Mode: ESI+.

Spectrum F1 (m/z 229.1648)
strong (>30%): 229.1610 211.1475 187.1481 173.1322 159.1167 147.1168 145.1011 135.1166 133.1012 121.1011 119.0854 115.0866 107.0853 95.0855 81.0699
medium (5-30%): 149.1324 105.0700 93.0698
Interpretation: Ion formula C10H21N4O2+; adduct and structure open. A better scan would help confirm this. Retention 6.7 min.

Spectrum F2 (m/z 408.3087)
strong (>30%): 355.2625 [C24H35O2+] 337.2519 [C24H33O+]
medium (5-30%): 373.2732 [C24H37O3+] 319.2417 [C24H31+] 213.1635 [C16H21+]
weak (<5%): 313.2160 285.2206 279.2096 261.1845 247.1695 241.1945 241.1585 227.1791 211.1482 161.1327 159.1167 121.1012 107.0856
Interpretation: Likely 7alpha-hydroxy-3-oxo-5beta-cholan-24-oate, CC(CCC(=O)O)C1CCC2C3C(O)CC4CC(=O)CCC4(C)C3CCC12C or a close isomer (C24H38O4, [M+NH4]+). Likely class: Steroids and steroid derivatives. Estimated probability 0.83. Retention 6.7 min.
Chance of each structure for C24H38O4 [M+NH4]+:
- 12alpha-hydroxy-3-oxo-5beta-cholan-24-oate, CC(CCC(=O)O)C1CCC2C3CCC4CC(=O)CCC4(C)C3CC(O)C12C (28%)
- 7alpha-hydroxy-3-oxo-5beta-cholan-24-oate, CC(CCC(=O)O)C1CCC2C3C(O)CC4CC(=O)CCC4(C)C3CCC12C (21%)
- CC(CCC(=O)O)C1CCC2C3CC(=O)C4CC(O)CCC4(C)C3CCC12C (3%)
- other (48%)

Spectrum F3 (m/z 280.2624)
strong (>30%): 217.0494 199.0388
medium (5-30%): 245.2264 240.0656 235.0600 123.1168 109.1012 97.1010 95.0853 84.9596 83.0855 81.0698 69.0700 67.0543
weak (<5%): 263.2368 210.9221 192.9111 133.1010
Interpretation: Ion formula C18H34NO+; adduct and structure open. Another ion of the same compound would help confirm this. Much of the strong signal is not assigned to this ion. Retention 6.8 min.

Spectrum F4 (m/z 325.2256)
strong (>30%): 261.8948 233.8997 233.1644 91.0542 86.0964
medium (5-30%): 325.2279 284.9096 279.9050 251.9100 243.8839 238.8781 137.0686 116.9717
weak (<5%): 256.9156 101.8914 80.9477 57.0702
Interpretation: [M]+ of C21H29N2O, probably Denatonium, CC[N+](CC)(CC(=O)Nc1c(C)cccc1C)Cc1ccccc1. Much of the strong signal is not assigned to this ion. Retention 6.8 min.

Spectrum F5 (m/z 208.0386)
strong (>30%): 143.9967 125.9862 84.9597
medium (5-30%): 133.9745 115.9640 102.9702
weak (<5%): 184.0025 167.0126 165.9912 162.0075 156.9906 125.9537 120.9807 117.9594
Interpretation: Probably not a sample metabolite as such: calcium adduct ion, CaC7H10N3O2+. Estimated probability 0.80. Retention 6.8 min.

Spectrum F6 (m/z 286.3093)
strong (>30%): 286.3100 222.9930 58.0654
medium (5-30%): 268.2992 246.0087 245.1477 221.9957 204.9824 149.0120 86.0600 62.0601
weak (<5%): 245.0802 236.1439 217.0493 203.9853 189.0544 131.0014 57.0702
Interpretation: Tentative composition C18H40NO+. This spectrum alone may not be enough to confirm it. Retention 6.8 min.

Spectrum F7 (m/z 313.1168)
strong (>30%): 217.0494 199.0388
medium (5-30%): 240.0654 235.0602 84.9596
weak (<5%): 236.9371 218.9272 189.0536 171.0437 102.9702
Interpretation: Ranked ion formulas (unconfirmed): C17H17N2O4+ (61% of fragment height). If right, neutral C17H16N2O4, [M+H]+. Under C17H17N2O4+: peaks explained: 240.0654 C14H10NO3+, 217.0494 C12H9O4+, 199.0388 C12H7O3+. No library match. Retention 6.8 min.

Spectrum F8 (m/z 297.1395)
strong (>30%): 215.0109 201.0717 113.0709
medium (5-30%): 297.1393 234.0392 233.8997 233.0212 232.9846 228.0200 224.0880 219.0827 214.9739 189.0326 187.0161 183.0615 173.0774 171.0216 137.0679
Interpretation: Reads as metal adduct ion. Estimated probability 0.58. Retention 6.9 min.

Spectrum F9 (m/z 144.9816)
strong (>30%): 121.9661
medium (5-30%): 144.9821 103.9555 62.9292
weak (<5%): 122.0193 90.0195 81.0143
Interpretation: Reads as inorganic or metal-containing ion. Estimated probability 0.80. Retention 6.9 min.

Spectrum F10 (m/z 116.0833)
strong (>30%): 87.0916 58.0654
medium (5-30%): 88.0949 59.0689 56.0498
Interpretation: Low-mass fragments fit 58.0654 C3H8N+, 56.0498 C3H6N+. Formula: undetermined. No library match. Retention 6.9 min.

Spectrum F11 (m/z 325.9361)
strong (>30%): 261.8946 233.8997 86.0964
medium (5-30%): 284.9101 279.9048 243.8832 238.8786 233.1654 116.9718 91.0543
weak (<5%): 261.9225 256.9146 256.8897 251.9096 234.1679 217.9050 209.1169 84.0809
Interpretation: Reads as inorganic or metal-containing ion. Estimated probability 0.80. Retention 6.9 min.

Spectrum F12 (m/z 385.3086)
strong (>30%): 367.2993 [C26H39O+] 349.2885 [C26H37+] 295.2415 [C22H31+] 239.1792 [C18H23+] 113.0960 [C7H13O+]
medium (5-30%): 385.3033 253.1949 [C19H25+] 241.1945 [C18H25+] 227.1791 [C17H23+] 213.1630 [C16H21+] 201.1636 [C15H21+] 187.1479 [C14H19+] 185.1325 [C14H17+] 173.1323 [C13H17+] 159.1171 [C12H15+] 147.1168 [C11H15+] 145.1015 [C11H13+] 57.0339 [C3H5O+]
Interpretation: Tentatively CCC(=O)CCC(C)C1CCC2C3C(O)CC4CC(O)CCC4(C)C3CC(O)C12C or a related isomer (C26H44O4, [M+H-2H2O]+). Likely class: Steroids and steroid derivatives. Estimated probability 0.52. Retention 6.9 min.
Chance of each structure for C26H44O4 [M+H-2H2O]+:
- CCC(=O)CCC(C)C1CCC2C3C(O)CC4CC(O)CCC4(C)C3CC(O)C12C (28%)
- CC(=O)CCC(C)C1CCC2C3C(O)CC4(C)CC(O)CCC4(C)C3CC(O)C12C (5%)
- other (67%)

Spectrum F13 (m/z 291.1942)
strong (>30%): 249.1846 [C16H25O2+]
medium (5-30%): 291.1946 [C18H27O3+ (precursor)] 242.2475 227.9442 226.9899 217.0492 208.9789 177.0070 149.0121
weak (<5%): 250.0044 244.8723 243.2500 226.8965 189.0159 167.0221 137.0685 131.0011 113.0708
Interpretation: Ion formula C18H27O3+; adduct and structure open. A better scan would help confirm this. Estimated probability 0.97. Retention 6.9 min.

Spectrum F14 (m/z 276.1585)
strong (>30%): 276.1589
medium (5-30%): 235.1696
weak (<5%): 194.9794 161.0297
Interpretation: Ion formula C16H22NO3+; adduct and structure open. A better scan would help confirm this. Retention 6.9 min.

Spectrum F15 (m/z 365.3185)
strong (>30%): 365.3194 [C27H41+ (precursor)]
medium (5-30%): 339.3066 283.2410 [C21H31+] 269.2268 [C20H29+] 255.2109 [C19H27+] 253.1942 [C19H25+] 240.0544 213.1637 [C16H21+] 184.8890 163.1483 [C12H19+] 159.1167 [C12H15+] 145.1012 [C11H13+] 137.0690 135.1167 [C10H15+] 109.1009 [C8H13+] 107.0856 [C8H11+] 95.0855 [C7H11+] 81.0699 [C6H9+]
Interpretation: Tentative composition C27H41+. Estimated probability 0.84. Retention 7.0 min.

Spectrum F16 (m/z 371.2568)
strong (>30%): 371.2576 [C24H35O3+ (precursor)] 235.1690 [C15H23O2+]
medium (5-30%): 353.2470 [C24H33O2+] 335.2365 [C24H31O+] 234.0391 217.1585 [C15H21O+] 199.1482 [C15H19+] 175.1117 [C12H15O+] 163.1117 [C11H15O+] 161.0959 [C11H13O+] 135.1167 [C10H15+] 121.1012 [C9H13+] 97.0648 [C6H9O+]
weak (<5%): 313.2161 [C21H29O2+] 175.1478 [C13H19+] 153.0911 [C9H13O2+] 149.0966 [C10H13O+] 107.0856 [C8H11+]
Interpretation: [M+H]+ of C24H34O3, probably 3-oxochola-4,6-dien-24-oate, CC(CCC(=O)O)C1CCC2C3C=CC4=CC(=O)CCC4(C)C3CCC12C. Likely class: Steroids and steroid derivatives. Estimated probability 0.84. Retention 7.0 min.
Chance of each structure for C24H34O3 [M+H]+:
- 3-oxochola-4,6-dien-24-oate, CC(CCC(=O)O)C1CCC2C3C=CC4=CC(=O)CCC4(C)C3CCC12C (84%)
- C=CCC1CC2=CC(=O)CCC2(C)C2CCC3(C)C(CC(=O)O)CCC3C12 (3%)
- other (13%)

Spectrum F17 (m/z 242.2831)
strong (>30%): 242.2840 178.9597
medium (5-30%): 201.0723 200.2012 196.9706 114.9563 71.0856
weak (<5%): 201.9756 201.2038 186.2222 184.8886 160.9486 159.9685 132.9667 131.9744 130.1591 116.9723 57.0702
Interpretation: Ion formula C16H36N+; adduct and structure open. A better scan would help confirm this. Retention 7.0 min.

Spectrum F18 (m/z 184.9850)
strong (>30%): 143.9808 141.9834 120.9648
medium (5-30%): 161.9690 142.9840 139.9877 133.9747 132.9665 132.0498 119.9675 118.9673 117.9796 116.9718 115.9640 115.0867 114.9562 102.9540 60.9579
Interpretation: Reads as inorganic or metal-containing ion. Estimated probability 0.80. Retention 7.0 min.

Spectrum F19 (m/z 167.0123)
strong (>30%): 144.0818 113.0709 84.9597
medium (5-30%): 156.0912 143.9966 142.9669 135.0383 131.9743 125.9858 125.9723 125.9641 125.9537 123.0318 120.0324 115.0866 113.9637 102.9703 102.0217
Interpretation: Reads as inorganic or metal-containing ion. A better scan would help confirm this. Estimated probability 0.78. Retention 7.0 min.

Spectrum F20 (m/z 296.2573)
strong (>30%): 279.2316 [C18H31O2+] 261.2210 [C18H29O+] 233.0215 215.0109 201.0718 171.0213 153.1274 [C10H17O+] 135.1167 [C10H15+] 121.1011 [C9H13+] 113.0709 109.1011 [C8H13+] 95.0854 [C7H11+] 81.0699 [C6H9+] 69.0700 [C5H9+]
medium (5-30%): 107.0854 [C8H11+] 93.0698 [C7H9+] 83.0854 [C6H11+] 67.0543 [C5H7+]
Interpretation: Ion formula C18H34NO2+; adduct and structure open. A better scan would help confirm this. Estimated probability 0.97. Retention 7.1 min.

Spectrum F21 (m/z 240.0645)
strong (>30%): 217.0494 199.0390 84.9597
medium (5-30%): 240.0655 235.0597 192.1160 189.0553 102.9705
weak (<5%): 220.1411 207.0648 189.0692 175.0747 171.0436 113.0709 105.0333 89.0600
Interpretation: Probably not a sample metabolite as such: calcium adduct ion, CaC8H14N3O3+. Estimated probability 0.84. Retention 7.1 min.

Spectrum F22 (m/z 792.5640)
strong (>30%): 133.0858 [C6H13O3+] 89.0596 [C4H9O2+]
medium (5-30%): 177.1119 [C8H17O4+] 117.0909 [C6H13O2+] 87.0440 [C4H7O2+] 85.1011 [C6H13+] 73.0648 [C4H9O+] 71.0856 [C5H11+] 57.0702 [C4H9+]
weak (<5%): 447.3453 175.0967 141.1639 131.0703 130.0863 107.0698 99.1167 83.0856
Interpretation: Likely CCCCCCCCCCOCCOCCOCCOCCOCCOCCOCCOCCOCCOCCOCCOCCOCCOCCO or a close isomer (C38H78O15, [M+NH4]+). Likely class: Organooxygen compounds. Estimated probability 0.71. Retention 7.1 min.
Chance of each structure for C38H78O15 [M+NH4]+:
- CCCCCCCCCCOCCOCCOCCOCCOCCOCCOCCOCCOCCOCCOCCOCCOCCOCCO (71%)
- other (29%)

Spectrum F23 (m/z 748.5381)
strong (>30%): 133.0858 [C6H13O3+] 89.0596 [C4H9O2+]
medium (5-30%): 177.1120 [C8H17O4+] 117.0909 [C6H13O2+] 87.0440 [C4H7O2+] 85.1011 [C6H13+] 73.0648 [C4H9O+] 71.0856 [C5H11+] 57.0702 [C4H9+]
weak (<5%): 447.3468 175.0966 141.1637 131.0703 130.0863 107.0702 99.1169 83.0855
Interpretation: Tentatively CCCCCCCCCCOCCOCCOCCOCCOCCOCCOCCOCCOCCOCCOCCOCCOCCO or a related isomer (C36H74O14, [M+NH4]+). Likely class: Organooxygen compounds. Estimated probability 0.61. Retention 7.2 min.
Chance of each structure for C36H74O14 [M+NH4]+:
- CCCCCCCCCCOCCOCCOCCOCCOCCOCCOCCOCCOCCOCCOCCOCCOCCO (61%)
- other (39%)

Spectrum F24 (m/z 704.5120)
strong (>30%): 133.0858 [C6H13O3+] 89.0596 [C4H9O2+]
medium (5-30%): 177.1120 [C8H17O4+] 87.0440 [C4H7O2+] 85.1011 [C6H13+] 71.0855 [C5H11+] 57.0702 [C4H9+]
weak (<5%): 447.3470 175.0963 141.1642 131.0703 130.0864 117.0910 [C6H13O2+] 107.0702 99.1167 83.0855 73.0648 [C4H9O+]
Interpretation: Tentatively CCCCCCCCCCOCCOCCOCCOCCOCCOCCOCCOCCOCCOCCOCCOCCO or a related isomer (C34H70O13, [M+NH4]+). Likely class: Organooxygen compounds. Estimated probability 0.58. Retention 7.2 min.
Chance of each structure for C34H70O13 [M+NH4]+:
- CCCCCCCCCCOCCOCCOCCOCCOCCOCCOCCOCCOCCOCCOCCOCCO (58%)
- other (42%)

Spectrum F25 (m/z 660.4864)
strong (>30%): 133.0858 [C6H13O3+] 89.0596 [C4H9O2+]
medium (5-30%): 177.1121 [C8H17O4+] 87.0440 [C4H7O2+] 85.1011 [C6H13+] 71.0856 [C5H11+] 57.0702 [C4H9+]
weak (<5%): 447.3460 141.1638 131.0702 130.0862 117.0911 [C6H13O2+] 107.0701 99.1168 83.0855 73.0648
Interpretation: Tentatively CCCCCCCCCCOCCOCCOCCOCCOCCOCCOCCOCCOCCOCCOCCO or a related isomer (C32H66O12, [M+NH4]+). Likely class: Organooxygen compounds. Estimated probability 0.61. Retention 7.2 min.
Chance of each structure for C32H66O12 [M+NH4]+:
- CCCCCCCCCCOCCOCCOCCOCCOCCOCCOCCOCCOCCOCCOCCO (61%)
- other (39%)

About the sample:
Organism or sample type: Panthera leo
MS platform: Q Exactive
Preparation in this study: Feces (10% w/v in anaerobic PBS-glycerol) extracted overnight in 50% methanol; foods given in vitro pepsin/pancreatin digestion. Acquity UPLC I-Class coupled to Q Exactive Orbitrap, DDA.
Extract: 50% methanol
Method: LC-MS/MS, Q Exactive, DDA
Material: feces
Data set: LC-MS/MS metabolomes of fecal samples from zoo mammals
